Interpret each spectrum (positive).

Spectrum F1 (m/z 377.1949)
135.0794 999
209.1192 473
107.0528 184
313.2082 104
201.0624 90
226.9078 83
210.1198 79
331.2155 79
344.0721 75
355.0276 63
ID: [M+H]+ of C21H28O6, probably Bisphenol A bis(2,3-dihydroxypropyl) ether, CC(C)(c1ccc(OCC(O)CO)cc1)c1ccc(OCC(O)CO)cc1. A better scan would help confirm this. Estimated probability 0.76. Eluted at 4.0 min.
Chance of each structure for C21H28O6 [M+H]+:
Bisphenol A bis(2,3-dihydroxypropyl) ether, CC(C)(c1ccc(OCC(O)CO)cc1)c1ccc(OCC(O)CO)cc1: 76%
none of these: 24%
Peaks:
135.0794 C9H11O+

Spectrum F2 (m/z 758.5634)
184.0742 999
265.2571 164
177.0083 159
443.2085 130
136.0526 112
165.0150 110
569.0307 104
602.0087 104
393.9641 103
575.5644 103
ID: A weak lead: PC 34:2, C42H80NO8P, [M+H]+. Estimated probability 0.65. Eluted at 5.9 min.
Peaks:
184.0742 C5H15NO4P+

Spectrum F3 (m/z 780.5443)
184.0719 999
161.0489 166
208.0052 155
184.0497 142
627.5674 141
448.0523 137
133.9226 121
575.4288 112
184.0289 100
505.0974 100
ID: Tentative composition C42H80NNaO8P+. This ion alone may not settle the call. Estimated probability 0.80. Eluted at 6.1 min.
Peaks:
627.5674 C40H76NaO3+

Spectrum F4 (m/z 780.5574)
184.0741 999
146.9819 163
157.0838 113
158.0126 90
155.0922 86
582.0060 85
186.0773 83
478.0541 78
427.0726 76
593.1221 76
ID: Likely the lipid PC 36:5 (C44H78NO8P, [M+H]+). A better scan would help confirm this. Estimated probability 0.82. Eluted at 6.1 min.
Peaks:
184.0741 C5H15NO4P+

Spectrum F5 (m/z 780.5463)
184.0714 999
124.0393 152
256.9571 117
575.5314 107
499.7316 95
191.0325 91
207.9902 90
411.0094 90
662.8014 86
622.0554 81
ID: Composition C44H79NO8P+; not identified further. A better scan would help confirm this. Eluted at 6.2 min.

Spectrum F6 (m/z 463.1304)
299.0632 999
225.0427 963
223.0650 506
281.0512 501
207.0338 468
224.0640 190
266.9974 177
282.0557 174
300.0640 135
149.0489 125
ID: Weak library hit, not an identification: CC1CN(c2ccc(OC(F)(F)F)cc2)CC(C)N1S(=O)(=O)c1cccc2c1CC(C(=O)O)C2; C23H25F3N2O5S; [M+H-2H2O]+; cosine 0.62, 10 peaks. Eluted at 7.2 min.

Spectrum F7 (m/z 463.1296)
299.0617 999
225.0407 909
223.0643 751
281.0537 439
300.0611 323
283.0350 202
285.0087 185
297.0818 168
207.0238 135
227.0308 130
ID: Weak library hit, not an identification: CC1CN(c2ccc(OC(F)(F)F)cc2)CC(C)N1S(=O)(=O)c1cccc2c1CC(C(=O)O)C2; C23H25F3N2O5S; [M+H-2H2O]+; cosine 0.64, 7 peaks. Eluted at 7.2 min.

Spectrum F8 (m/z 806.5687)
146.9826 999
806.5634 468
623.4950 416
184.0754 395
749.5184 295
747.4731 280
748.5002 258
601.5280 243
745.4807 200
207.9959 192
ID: Tentative composition C46H81NO8P+. Eluted at 7.5 min.

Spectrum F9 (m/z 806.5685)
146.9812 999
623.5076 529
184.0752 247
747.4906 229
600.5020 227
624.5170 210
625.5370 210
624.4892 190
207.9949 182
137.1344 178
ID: Tentative composition C44H82NNaO8P+. Likely class: Glycerophospholipids. A better scan would help confirm this. Estimated probability 0.72. Eluted at 7.5 min.
Peaks:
747.4906 C41H73NaO8P+ loss of C3H9N
623.5076 C41H67O4+
600.5020 C38H66NO4+
184.0752 C12H10NO+
146.9812 C2H5NaO4P+

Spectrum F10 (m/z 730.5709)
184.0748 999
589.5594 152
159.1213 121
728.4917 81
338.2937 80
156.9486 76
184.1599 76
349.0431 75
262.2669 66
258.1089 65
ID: Tentative composition C41H81NO7P+. Estimated probability 0.74. Eluted at 7.6 min.
Peaks:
589.5594 C39H73O3+
258.1089 C8H21NO6P+

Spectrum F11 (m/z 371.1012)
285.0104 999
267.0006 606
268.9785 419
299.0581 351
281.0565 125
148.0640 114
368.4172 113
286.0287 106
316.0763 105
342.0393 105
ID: Likely siloxane background ion. A better scan would help confirm this. Estimated probability 0.93. Eluted at 7.8 min.

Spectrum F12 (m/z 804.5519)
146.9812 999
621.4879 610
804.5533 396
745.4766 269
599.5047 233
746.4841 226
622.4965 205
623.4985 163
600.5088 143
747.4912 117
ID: Tentative composition C44H80NNaO8P+. Estimated probability 0.77. Eluted at 7.8 min.
Peaks:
804.5533 C44H80NNaO8P+ (precursor)
747.4912 C41H73NaO8P+ loss of C3H7N
746.4841 C41H72NaO8P+•
745.4766 C41H71NaO8P+ loss of C3H9N
146.9812 C2H5NaO4P+

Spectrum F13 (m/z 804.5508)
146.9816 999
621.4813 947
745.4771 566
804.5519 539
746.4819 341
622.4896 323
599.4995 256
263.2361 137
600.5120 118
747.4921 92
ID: Tentative composition C44H80NNaO8P+. Likely class: Glycerophospholipids. Estimated probability 0.77. Eluted at 7.9 min.
Peaks:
804.5519 C44H80NNaO8P+ (precursor)
747.4921 C41H73NaO8P+ loss of C3H7N
746.4819 C41H72NaO8P+•
745.4771 C41H71NaO8P+ loss of C3H9N
146.9816 C2H5NaO4P+

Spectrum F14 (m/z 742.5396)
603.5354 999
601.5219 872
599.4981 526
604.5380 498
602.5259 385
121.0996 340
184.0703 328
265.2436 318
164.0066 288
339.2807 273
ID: Tentative composition C41H77NO8P+. Likely class: Glycerophospholipids. Estimated probability 0.89. Eluted at 8.0 min.
Peaks:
603.5354 C39H71O4+
601.5219 C39H69O4+

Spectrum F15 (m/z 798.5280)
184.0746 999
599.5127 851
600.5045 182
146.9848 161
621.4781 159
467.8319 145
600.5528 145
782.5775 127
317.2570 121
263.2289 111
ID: Likely formula C43H76NO10P ([M+H]+, ion C43H77NO10P+). Likely class: Glycerophospholipids. Estimated probability 0.90. Eluted at 8.0 min.
Peaks:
146.9848 C4H4O4P+

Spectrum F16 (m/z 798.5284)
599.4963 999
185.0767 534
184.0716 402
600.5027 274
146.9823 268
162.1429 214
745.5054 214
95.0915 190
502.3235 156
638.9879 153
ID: Tentative composition C43H77NO10P+. Eluted at 8.0 min.

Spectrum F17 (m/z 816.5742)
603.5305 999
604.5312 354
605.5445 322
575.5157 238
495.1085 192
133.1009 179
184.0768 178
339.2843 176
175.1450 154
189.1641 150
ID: Tentative composition C44H83NO10P+. Estimated probability 0.81. Eluted at 8.1 min.
Peaks:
189.1641 C14H21+
184.0768 C12H10NO+
133.1009 C10H13+

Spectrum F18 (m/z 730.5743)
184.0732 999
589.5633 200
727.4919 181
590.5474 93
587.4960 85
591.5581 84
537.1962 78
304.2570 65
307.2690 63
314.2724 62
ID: Tentative composition C41H81NO7P+. Likely class: Glycerophospholipids. Estimated probability 0.83. Eluted at 8.2 min.
Peaks:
184.0732 C5H15NO4P+

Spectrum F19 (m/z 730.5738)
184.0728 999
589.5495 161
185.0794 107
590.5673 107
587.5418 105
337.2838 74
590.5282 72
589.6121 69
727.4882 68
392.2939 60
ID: Tentative composition C41H81NO7P+. Likely class: Glycerophospholipids. Estimated probability 0.81. Eluted at 8.2 min.
Peaks:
590.5673 C35H77NO3P+
590.5282 C34H73NO4P+
587.5418 C39H71O3+
184.0728 C5H15NO4P+

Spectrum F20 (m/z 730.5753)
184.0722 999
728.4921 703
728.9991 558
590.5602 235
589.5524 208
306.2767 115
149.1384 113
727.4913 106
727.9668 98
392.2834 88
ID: Tentative composition C41H81NO7P+. Eluted at 8.4 min.

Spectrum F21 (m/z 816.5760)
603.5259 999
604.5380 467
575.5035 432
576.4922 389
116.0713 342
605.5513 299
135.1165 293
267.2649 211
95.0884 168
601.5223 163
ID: Tentative composition C44H83NO10P+. Likely class: Glycerophospholipids. Estimated probability 0.79. Eluted at 8.4 min.
Peaks:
605.5513 C39H73O4+
575.5035 C37H67O4+
135.1165 C10H15+

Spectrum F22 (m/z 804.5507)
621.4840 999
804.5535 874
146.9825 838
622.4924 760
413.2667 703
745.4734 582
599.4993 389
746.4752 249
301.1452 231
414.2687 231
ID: A weak lead: PC O-36:5;O, C44H80NO8P, [M+Na]+. A better scan would help confirm this. Estimated probability 0.68. Eluted at 8.5 min.
Peaks:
804.5535 C44H80NNaO8P+ (precursor)
745.4734 C41H71NaO8P+ loss of C3H9N
301.1452 C18H21O4+
146.9825 C2H5NaO4P+

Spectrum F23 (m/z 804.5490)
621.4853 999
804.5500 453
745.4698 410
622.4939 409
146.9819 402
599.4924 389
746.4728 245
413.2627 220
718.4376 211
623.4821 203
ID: Likely formula C44H80NO8P ([M+Na]+, ion C44H80NNaO8P+). Likely class: Glycerophospholipids. Estimated probability 0.90. Eluted at 8.5 min.
Peaks:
804.5500 C44H80NNaO8P+ (precursor)
746.4728 C40H70NNaO8P+ loss of C4H10
718.4376 C38H66NNaO8P+ loss of C6H14
146.9819 C2H5NaO4P+

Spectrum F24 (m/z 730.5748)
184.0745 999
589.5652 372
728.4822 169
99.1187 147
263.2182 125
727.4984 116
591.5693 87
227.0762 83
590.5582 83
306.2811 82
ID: Tentative composition C41H81NO7P+. Likely class: Glycerophospholipids. Estimated probability 0.80. Eluted at 8.5 min.
Peaks:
591.5693 C39H75O3+
589.5652 C36H78O3P+
306.2811 C20H36NO+

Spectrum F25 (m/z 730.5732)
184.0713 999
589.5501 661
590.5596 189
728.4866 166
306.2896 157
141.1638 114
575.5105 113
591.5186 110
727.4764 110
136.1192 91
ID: Tentative composition C41H81NO7P+. Eluted at 8.5 min.

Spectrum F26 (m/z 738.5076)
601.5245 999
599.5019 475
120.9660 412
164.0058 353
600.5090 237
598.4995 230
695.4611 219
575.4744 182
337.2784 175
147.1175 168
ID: Tentative composition C41H73NO8P+. Eluted at 8.5 min.

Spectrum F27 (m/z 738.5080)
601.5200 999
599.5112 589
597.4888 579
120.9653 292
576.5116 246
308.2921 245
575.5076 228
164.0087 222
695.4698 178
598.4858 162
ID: A weak lead: PE 36:5, C41H72NO8P, [M+H]+. Eluted at 8.6 min.

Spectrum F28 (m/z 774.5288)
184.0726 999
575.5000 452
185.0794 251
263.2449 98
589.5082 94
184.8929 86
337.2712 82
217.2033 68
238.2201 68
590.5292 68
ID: Likely the lipid PS 35:2 (C41H76NO10P, [M+H]+). Estimated probability 0.74. Eluted at 8.6 min.
Peaks:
590.5292 C34H73NO4P+
184.0726 C5H15NO4P+

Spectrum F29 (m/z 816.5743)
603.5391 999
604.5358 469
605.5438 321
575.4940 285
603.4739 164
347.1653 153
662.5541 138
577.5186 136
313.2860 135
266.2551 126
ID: Likely the lipid PS 38:2 (C44H82NO10P, [M+H]+). Estimated probability 0.81. Eluted at 8.6 min.
Peaks:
577.5186 C37H69O4+
347.1653 C23H23O3+

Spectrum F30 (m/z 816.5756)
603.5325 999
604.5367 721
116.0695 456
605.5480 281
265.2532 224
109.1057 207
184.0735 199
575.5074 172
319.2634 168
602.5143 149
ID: Likely formula C44H82NO10P ([M+H]+, ion C44H83NO10P+). Estimated probability 0.74. Eluted at 8.6 min.
Chance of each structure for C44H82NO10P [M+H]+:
CCCCCC=CCC=CCCCCCCCC(=O)OC(COC(=O)CCCCCCCCCCCCCCCCC)COP(=O)(O)OCCNC(C)C(=O)O: 20%
CCCCCCCCC=CCCCCCCCC(=O)OCC(COP(=O)(O)OCCNC(=O)OCC)OC(=O)CCCCCCCC=CCCCCCCCC: 14%
none of these: 66%
Peaks:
605.5480 C39H73O4+
603.5325 C39H71O4+
602.5143 C38H68NO4+
575.5074 C37H67O4+
319.2634 C21H35O2+
265.2532 C18H33O+
184.0735 C5H15NO4P+
116.0695 C5H10NO2+

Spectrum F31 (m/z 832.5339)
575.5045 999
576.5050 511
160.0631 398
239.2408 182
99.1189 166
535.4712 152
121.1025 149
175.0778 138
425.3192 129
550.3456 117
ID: A weak lead: PI O-34:5, C43H75O12P, [M+NH4]+. Estimated probability 0.57. Eluted at 8.6 min.
Peaks:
575.5045 C37H67O4+
550.3456 C31H51O6P+•
535.4712 C34H63O4+
121.1025 C9H13+

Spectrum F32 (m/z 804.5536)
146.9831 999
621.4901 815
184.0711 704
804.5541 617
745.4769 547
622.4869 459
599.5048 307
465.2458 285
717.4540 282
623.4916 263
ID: Likely the lipid PC 38:7 (C46H78NO8P, [M+H]+). Estimated probability 0.74. Eluted at 8.7 min.
Peaks:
804.5541 C46H79NO8P+ (precursor)
745.4769 C43H70O8P+ loss of C3H9N
717.4540 C41H66O8P+ loss of C5H13N
622.4869 C40H64NO4+
599.5048 C39H67O4+
146.9831 C4H4O4P+

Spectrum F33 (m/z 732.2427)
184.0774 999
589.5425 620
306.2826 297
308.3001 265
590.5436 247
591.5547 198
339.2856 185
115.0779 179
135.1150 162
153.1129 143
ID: No confident match or formula. Eluted at 8.7 min.

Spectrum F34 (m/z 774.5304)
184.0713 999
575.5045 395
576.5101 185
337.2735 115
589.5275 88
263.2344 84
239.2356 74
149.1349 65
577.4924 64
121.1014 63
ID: Tentative composition C41H77NO10P+. Eluted at 8.7 min.

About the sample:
Mass spectrometer: maXis
Method: UPLC C18 reversed phase, maXis Q-TOF, ESI positive
Run type: blank
Data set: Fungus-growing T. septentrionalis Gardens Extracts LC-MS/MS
